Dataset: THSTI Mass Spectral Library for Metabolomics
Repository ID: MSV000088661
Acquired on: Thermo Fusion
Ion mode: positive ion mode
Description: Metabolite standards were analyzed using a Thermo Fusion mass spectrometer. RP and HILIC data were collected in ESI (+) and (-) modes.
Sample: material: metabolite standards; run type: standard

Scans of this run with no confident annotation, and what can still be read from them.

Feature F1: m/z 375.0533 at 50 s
s (25-100%): 199.022 [C6H8NaO6+]
m (5-25%): 63.925	85.029 [C4H5O2+]	98.994	127.040 [C6H7O3+]	173.102	191.090	213.804	224.793	294.910
w (0-5%): 73.914	327.890	346.683	361.300
What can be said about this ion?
Ion formula probably C12H16NaO12+.

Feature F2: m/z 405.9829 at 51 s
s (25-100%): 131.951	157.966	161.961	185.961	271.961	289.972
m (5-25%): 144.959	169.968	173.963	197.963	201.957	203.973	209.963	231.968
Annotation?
Likely inorganic or metal-containing ion.

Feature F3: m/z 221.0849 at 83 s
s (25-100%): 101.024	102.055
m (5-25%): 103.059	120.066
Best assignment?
[M+H]+ of C8H13NO6; best candidate, uncertain: O-succinyl-homoserine, NC(CCOC(=O)CCC(=O)O)C(=O)O. What was isolated is the M+1 isotope of that ion.
